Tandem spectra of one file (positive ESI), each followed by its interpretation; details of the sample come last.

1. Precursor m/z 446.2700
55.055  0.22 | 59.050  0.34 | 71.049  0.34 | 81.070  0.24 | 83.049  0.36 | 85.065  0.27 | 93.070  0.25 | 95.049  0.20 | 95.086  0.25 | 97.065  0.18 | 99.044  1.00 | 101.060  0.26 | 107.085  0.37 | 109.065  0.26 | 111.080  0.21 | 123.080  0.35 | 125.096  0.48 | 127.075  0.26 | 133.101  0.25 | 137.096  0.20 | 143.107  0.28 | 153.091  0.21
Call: Ranked ion formulas (unconfirmed): C29H36NO3+, score 0.26; C26H40NO3S+, score 0.15. Fragments with one fitting formula: 133.101 C10H13+, 107.085 C8H11+, 95.086 C7H11+, 93.070 C7H9+, 81.070 C6H9+, 59.050 C3H7O+, 55.055 C4H7+. tR 170 s.

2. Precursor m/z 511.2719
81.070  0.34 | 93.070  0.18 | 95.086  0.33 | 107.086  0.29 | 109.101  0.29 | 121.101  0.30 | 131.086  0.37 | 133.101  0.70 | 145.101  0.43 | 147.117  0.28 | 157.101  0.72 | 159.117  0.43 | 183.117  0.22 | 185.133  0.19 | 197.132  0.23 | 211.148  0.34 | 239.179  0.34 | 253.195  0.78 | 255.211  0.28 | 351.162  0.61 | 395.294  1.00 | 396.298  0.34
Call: Likely formula C27H42O7S ([M+H]+, ion C27H43O7S+). Confidence 0.75. tR 170 s.
Annotated peaks: 351.162 = C19H27O4S+; 255.211 = C19H27+; 253.195 = C19H25+; 239.179 = C18H23+; 211.148 = C16H19+; 197.132 = C15H17+; 185.133 = C14H17+; 183.117 = C14H15+; 159.117 = C12H15+; 157.101 = C12H13+; 147.117 = C11H15+; 145.101 = C11H13+; 133.101 = C10H13+; 131.086 = C10H11+; 121.101 = C9H13+; 109.101 = C8H13+; 107.086 = C8H11+; 95.086 = C7H11+; 93.070 = C7H9+; 81.070 = C6H9+

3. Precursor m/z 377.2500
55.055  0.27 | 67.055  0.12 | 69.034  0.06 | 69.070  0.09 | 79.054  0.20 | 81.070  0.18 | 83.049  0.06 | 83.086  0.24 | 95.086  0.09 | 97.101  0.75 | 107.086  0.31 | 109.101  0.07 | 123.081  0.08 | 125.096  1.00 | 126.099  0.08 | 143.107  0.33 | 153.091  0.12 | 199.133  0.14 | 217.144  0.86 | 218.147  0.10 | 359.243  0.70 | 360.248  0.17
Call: Ion formula probably C19H37O7+. tR 171 s.
Annotated peaks: 359.243 = C19H35O6+; 217.144 = C11H21O4+; 199.133 = C11H19O3+; 153.091 = C9H13O2+; 143.107 = C8H15O2+; 125.096 = C8H13O+; 123.081 = C8H11O+; 109.101 = C8H13+; 107.086 = C8H11+; 97.101 = C7H13+; 95.086 = C7H11+; 83.086 = C6H11+; 83.049 = C5H7O+; 81.070 = C6H9+; 79.054 = C6H7+; 69.070 = C5H9+; 69.034 = C4H5O+; 67.055 = C5H7+; 55.055 = C4H7+

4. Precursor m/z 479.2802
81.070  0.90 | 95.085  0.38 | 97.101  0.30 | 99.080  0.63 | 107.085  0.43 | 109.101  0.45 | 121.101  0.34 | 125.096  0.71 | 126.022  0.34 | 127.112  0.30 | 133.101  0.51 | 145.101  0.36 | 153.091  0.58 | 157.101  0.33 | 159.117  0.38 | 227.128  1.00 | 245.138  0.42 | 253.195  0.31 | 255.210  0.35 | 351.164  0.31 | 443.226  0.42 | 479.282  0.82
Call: Ranked ion formulas (unconfirmed): C30H39O5+, score 0.42. Fragments with one fitting formula: 159.117 C12H15+, 157.101 C12H13+, 145.101 C11H13+, 133.101 C10H13+, 121.101 C9H13+, 109.101 C8H13+, 107.085 C8H11+, 97.101 C7H13+, 95.085 C7H11+, 81.070 C6H9+. tR 171 s.

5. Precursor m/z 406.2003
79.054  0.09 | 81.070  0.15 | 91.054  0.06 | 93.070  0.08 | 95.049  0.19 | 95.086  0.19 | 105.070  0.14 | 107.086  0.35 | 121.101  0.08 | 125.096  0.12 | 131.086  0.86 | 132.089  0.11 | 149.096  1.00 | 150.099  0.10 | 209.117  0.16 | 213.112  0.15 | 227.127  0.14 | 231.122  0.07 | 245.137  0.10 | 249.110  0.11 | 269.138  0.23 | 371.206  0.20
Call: Ranked ion formulas (unconfirmed): C17H32N3O6S+, score 0.09. Fragments with one fitting formula: 131.086 C10H11+, 121.101 C9H13+, 107.086 C8H11+, 105.070 C8H9+, 95.086 C7H11+, 93.070 C7H9+, 91.054 C7H7+, 81.070 C6H9+, 79.054 C6H7+. tR 171 s.

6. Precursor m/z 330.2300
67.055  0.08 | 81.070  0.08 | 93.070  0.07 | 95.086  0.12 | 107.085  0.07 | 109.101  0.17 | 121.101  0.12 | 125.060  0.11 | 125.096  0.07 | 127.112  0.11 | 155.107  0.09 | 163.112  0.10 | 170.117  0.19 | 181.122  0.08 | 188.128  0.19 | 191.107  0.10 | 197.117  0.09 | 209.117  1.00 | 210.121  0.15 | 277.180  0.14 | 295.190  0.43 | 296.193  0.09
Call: Likely formula C17H28O5 ([M+NH4]+, ion C17H32NO5+). Confidence 0.91. tR 171 s.
Annotated peaks: 295.190 = C17H27O4+; 277.180 = C17H25O3+; 197.117 = C11H17O3+; 188.128 = C9H18NO3+; 181.122 = C11H17O2+; 170.117 = C9H16NO2+; 163.112 = C11H15O+; 155.107 = C9H15O2+; 127.112 = C8H15O+; 125.096 = C8H13O+; 125.060 = C7H9O2+; 121.101 = C9H13+; 109.101 = C8H13+; 107.085 = C8H11+; 95.086 = C7H11+; 93.070 = C7H9+; 81.070 = C6H9+; 67.055 = C5H7+

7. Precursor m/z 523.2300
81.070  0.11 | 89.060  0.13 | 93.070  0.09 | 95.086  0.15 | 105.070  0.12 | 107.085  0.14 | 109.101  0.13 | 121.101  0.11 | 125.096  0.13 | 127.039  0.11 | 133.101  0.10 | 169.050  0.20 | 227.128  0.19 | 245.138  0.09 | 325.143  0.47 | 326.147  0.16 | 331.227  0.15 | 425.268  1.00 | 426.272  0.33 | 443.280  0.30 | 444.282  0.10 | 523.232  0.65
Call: Ion formula probably C28H36NaO8+. This ion alone may not settle the call. Confidence 0.58. tR 171 s.
Annotated peaks: 523.232 = C28H36NaO8+ (precursor); 245.138 = C12H21O5+; 227.128 = C12H19O4+; 169.050 = C8H9O4+; 133.101 = C10H13+; 127.039 = C6H7O3+; 125.096 = C8H13O+; 121.101 = C9H13+; 109.101 = C8H13+; 107.085 = C8H11+; 105.070 = C8H9+; 95.086 = C7H11+; 93.070 = C7H9+; 81.070 = C6H9+

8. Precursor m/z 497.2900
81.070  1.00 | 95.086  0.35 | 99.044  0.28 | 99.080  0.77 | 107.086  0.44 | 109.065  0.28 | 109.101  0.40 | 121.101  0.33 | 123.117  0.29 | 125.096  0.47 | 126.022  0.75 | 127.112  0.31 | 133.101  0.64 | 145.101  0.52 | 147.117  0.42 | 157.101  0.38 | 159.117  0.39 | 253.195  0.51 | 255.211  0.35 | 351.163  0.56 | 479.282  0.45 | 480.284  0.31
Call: Ranked ion formulas (unconfirmed): C23H46O9P+, score 0.37; C31H37N4O2+, score 0.10. Neutral losses: H2O to 479.282. Fragments with one fitting formula: 159.117 C12H15+, 157.101 C12H13+, 147.117 C11H15+, 145.101 C11H13+, 133.101 C10H13+, 123.117 C9H15+, 121.101 C9H13+, 109.101 C8H13+, 107.086 C8H11+, 95.086 C7H11+, 81.070 C6H9+. tR 172 s.

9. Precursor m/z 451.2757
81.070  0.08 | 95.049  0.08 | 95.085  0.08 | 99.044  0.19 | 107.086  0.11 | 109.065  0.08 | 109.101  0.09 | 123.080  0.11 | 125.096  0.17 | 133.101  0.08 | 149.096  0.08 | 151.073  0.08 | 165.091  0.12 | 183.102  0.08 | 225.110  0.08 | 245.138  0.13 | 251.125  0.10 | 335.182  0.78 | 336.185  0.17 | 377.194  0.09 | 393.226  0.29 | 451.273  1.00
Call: Ranked ion formulas (unconfirmed): C19H39N4O8+, score 0.34. Fragments with one fitting formula: 133.101 C10H13+, 109.101 C8H13+, 107.086 C8H11+, 95.085 C7H11+, 81.070 C6H9+. tR 172 s.

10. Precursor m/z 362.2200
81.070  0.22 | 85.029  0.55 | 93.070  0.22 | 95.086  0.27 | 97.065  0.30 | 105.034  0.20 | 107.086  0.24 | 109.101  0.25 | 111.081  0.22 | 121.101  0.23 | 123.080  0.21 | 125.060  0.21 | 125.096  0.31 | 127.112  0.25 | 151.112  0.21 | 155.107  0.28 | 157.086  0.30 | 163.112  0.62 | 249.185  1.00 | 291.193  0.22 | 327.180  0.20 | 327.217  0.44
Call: Fragments with one fitting formula: 121.101 C9H13+, 109.101 C8H13+, 107.086 C8H11+, 95.086 C7H11+, 93.070 C7H9+, 85.029 C4H5O2+, 81.070 C6H9+. tR 173 s.

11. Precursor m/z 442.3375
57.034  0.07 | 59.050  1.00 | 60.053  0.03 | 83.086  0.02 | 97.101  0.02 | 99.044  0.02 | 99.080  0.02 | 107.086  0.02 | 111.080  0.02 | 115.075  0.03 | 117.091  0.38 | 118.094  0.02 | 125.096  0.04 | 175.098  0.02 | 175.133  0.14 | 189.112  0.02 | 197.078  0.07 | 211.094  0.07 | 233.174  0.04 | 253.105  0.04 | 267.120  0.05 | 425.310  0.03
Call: Likely PPG (7), CC(O)COC(C)COC(C)COC(C)COC(C)COC(C)COC(C)CO (C21H44O8, [M+NH4]+). Confidence 0.83. tR 173 s.
Possible structures for C21H44O8 [M+NH4]+ (probability): PPG (7), CC(O)COC(C)COC(C)COC(C)COC(C)COC(C)COC(C)CO 0.83; CC(O)COCC(C)OCC(C)OCC(C)OCC(C)OCC(C)OCC(C)O 0.03; not listed 0.14
Annotated peaks: 175.133 = C9H19O3+; 117.091 = C6H13O2+; 59.050 = C3H7O+; 57.034 = C3H5O+

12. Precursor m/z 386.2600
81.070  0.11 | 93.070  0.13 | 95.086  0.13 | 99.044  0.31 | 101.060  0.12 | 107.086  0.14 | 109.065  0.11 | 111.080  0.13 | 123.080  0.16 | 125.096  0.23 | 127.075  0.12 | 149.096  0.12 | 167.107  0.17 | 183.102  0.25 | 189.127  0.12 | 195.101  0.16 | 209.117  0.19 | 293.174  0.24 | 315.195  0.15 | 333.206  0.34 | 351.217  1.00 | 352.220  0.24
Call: Fragments with one fitting formula: 107.086 C8H11+, 95.086 C7H11+, 93.070 C7H9+, 81.070 C6H9+. tR 173 s.

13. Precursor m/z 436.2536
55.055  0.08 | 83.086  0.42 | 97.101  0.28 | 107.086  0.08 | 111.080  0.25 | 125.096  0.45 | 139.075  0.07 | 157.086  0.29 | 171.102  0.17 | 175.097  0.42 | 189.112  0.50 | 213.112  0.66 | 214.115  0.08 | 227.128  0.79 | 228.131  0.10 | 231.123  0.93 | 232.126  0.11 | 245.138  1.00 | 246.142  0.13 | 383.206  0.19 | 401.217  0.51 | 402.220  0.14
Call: Ion formula probably C20H38NO9+. tR 174 s.
Annotated peaks: 401.217 = C20H33O8+; 383.206 = C20H31O7+; 245.138 = C12H21O5+; 231.123 = C11H19O5+; 227.128 = C12H19O4+; 213.112 = C11H17O4+; 189.112 = C9H17O4+; 175.097 = C8H15O4+; 171.102 = C9H15O3+; 157.086 = C8H13O3+; 139.075 = C8H11O2+; 125.096 = C8H13O+; 111.080 = C7H11O+; 107.086 = C8H11+; 97.101 = C7H13+; 83.086 = C6H11+; 55.055 = C4H7+

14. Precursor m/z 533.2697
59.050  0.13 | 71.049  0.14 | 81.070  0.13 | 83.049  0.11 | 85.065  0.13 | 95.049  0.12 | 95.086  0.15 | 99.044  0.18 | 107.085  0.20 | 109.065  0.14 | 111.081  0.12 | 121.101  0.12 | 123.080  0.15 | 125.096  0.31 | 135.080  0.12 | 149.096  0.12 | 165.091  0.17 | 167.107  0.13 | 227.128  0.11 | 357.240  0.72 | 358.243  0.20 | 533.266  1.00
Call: Neutral losses: C6H8O6 to 357.240. Fragments with one fitting formula: 121.101 C9H13+, 107.085 C8H11+, 95.086 C7H11+, 81.070 C6H9+, 59.050 C3H7O+. tR 174 s.

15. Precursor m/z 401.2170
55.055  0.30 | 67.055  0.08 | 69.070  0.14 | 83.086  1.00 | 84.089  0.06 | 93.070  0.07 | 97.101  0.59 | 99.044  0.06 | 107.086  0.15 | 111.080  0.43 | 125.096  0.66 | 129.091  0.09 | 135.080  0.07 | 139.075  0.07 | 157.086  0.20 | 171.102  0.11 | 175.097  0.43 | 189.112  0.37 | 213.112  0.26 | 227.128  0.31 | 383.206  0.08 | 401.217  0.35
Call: Ion formula probably C20H33O8+. Confidence 0.70. tR 175 s.
Annotated peaks: 401.217 = C20H33O8+ (precursor); 383.206 = C20H31O7+; 227.128 = C12H19O4+; 213.112 = C11H17O4+; 189.112 = C9H17O4+; 175.097 = C8H15O4+; 171.102 = C9H15O3+; 157.086 = C8H13O3+; 139.075 = C8H11O2+; 135.080 = C9H11O+; 129.091 = C7H13O2+; 125.096 = C8H13O+; 111.080 = C7H11O+; 107.086 = C8H11+; 99.044 = C5H7O2+; 97.101 = C7H13+; 93.070 = C7H9+; 83.086 = C6H11+; 69.070 = C5H9+; 67.055 = C5H7+; 55.055 = C4H7+

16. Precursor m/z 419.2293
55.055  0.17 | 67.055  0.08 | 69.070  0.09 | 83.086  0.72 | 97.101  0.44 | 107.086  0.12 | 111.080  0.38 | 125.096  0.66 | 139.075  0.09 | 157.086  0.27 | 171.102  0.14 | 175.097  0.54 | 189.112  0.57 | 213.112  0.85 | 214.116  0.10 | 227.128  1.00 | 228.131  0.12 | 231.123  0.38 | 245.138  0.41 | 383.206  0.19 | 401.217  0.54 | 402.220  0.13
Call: Ion formula probably C20H35O9+. tR 175 s.
Annotated peaks: 401.217 = C20H33O8+; 383.206 = C20H31O7+; 245.138 = C12H21O5+; 231.123 = C11H19O5+; 227.128 = C12H19O4+; 213.112 = C11H17O4+; 189.112 = C9H17O4+; 175.097 = C8H15O4+; 171.102 = C9H15O3+; 157.086 = C8H13O3+; 139.075 = C8H11O2+; 125.096 = C8H13O+; 111.080 = C7H11O+; 107.086 = C8H11+; 97.101 = C7H13+; 83.086 = C6H11+; 69.070 = C5H9+; 67.055 = C5H7+; 55.055 = C4H7+

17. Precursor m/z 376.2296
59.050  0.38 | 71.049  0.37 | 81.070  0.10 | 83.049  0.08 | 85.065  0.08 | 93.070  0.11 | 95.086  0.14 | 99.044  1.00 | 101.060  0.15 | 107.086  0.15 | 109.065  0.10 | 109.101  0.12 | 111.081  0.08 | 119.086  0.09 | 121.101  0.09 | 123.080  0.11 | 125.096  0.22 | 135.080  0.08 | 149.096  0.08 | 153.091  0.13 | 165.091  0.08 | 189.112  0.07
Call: Ranked ion formulas (unconfirmed): C16H35NNaO7+, score 0.55; C22H34NO2S+, score 0.44. Top candidate: [M+Na]+ of C16H35NO7. If C16H35NNaO7+: peaks explained: 189.112 C9H17O4+, 165.091 C10H13O2+, 153.091 C9H13O2+, 149.096 C10H13O+, 135.080 C9H11O+, 125.096 C8H13O+, 123.080 C8H11O+, 121.101 C9H13+, 119.086 C9H11+, 111.081 C7H11O+, 109.101 C8H13+, 109.065 C7H9O+, 107.086 C8H11+, 101.060 C5H9O2+, 99.044 C5H7O2+, 95.086 C7H11+, 93.070 C7H9+, 85.065 C5H9O+, 83.049 C5H7O+, 81.070 C6H9+, 71.049 C4H7O+, 59.050 C3H7O+. tR 175 s.

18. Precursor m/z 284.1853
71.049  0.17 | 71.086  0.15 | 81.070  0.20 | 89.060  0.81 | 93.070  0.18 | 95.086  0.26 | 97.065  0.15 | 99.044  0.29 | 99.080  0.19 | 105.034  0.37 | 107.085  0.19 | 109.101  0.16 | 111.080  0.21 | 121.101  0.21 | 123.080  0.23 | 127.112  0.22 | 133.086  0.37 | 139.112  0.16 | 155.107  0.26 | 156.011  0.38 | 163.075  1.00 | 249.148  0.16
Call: Likely formula C15H22O4 ([M+NH4]+, ion C15H26NO4+). A better scan would help confirm this. Confidence 0.86. tR 175 s.
Annotated peaks: 249.148 = C15H21O3+; 155.107 = C9H15O2+; 139.112 = C9H15O+; 127.112 = C8H15O+; 123.080 = C8H11O+; 121.101 = C9H13+; 111.080 = C7H11O+; 109.101 = C8H13+; 107.085 = C8H11+; 105.034 = C7H5O+; 99.080 = C6H11O+; 99.044 = C5H7O2+; 97.065 = C6H9O+; 95.086 = C7H11+; 93.070 = C7H9+; 81.070 = C6H9+; 71.086 = C5H11+; 71.049 = C4H7O+

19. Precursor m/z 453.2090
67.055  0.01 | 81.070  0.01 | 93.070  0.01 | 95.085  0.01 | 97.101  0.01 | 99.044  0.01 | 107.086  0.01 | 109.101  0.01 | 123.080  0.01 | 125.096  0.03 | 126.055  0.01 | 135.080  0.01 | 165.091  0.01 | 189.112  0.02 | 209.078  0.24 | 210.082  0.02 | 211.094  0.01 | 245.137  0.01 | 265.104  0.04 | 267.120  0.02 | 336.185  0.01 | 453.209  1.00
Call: Likely formula C21H34O9 ([M+Na]+, ion C21H34NaO9+). Confidence 0.89. tR 175 s.
Annotated peaks: 453.209 = C21H34NaO9+ (precursor); 267.120 = C12H20NaO5+; 265.104 = C12H18NaO5+; 211.094 = C9H16NaO4+; 209.078 = C9H14NaO4+; 189.112 = C9H17O4+; 125.096 = C8H13O+; 123.080 = C8H11O+; 107.086 = C8H11+; 97.101 = C7H13+; 95.085 = C7H11+

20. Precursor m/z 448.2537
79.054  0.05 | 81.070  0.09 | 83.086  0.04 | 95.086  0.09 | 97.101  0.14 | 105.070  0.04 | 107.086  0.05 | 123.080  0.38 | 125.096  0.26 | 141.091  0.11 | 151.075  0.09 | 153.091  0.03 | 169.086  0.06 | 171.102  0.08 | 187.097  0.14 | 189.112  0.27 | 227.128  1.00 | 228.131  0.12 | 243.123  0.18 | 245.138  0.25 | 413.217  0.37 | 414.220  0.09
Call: Ion formula probably C21H38NO9+. tR 176 s.
Annotated peaks: 413.217 = C21H33O8+; 245.138 = C12H21O5+; 243.123 = C12H19O5+; 227.128 = C12H19O4+; 189.112 = C9H17O4+; 187.097 = C9H15O4+; 171.102 = C9H15O3+; 169.086 = C9H13O3+; 151.075 = C9H11O2+; 141.091 = C8H13O2+; 125.096 = C8H13O+; 123.080 = C8H11O+; 107.086 = C8H11+; 97.101 = C7H13+; 95.086 = C7H11+; 81.070 = C6H9+; 79.054 = C6H7+

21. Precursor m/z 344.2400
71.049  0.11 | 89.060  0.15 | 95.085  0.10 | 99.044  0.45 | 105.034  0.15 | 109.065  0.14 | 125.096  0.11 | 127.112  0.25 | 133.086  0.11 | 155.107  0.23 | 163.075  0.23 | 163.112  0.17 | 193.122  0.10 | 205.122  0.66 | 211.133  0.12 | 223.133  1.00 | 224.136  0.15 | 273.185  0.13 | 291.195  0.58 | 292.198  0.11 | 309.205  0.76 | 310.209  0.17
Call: Fragments with one fitting formula: 95.085 C7H11+, 89.060 C4H9O2+. tR 176 s.

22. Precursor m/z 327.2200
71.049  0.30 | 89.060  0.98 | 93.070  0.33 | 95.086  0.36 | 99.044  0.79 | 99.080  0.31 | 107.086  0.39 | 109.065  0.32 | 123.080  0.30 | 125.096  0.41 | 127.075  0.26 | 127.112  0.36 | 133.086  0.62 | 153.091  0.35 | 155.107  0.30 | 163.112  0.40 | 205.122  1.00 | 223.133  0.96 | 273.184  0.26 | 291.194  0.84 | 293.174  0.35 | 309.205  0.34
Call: Fragments with one fitting formula: 107.086 C8H11+, 95.086 C7H11+, 93.070 C7H9+, 89.060 C4H9O2+. tR 177 s.

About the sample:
Organism or sample type: Homo sapiens
Mass spectrometer: Q Exactive
Time: day 1
Method: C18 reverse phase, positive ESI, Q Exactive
Extract: ethanol-water (9:1)
Material: feces
Tags: SEED, untargeted metabolomics, fecal
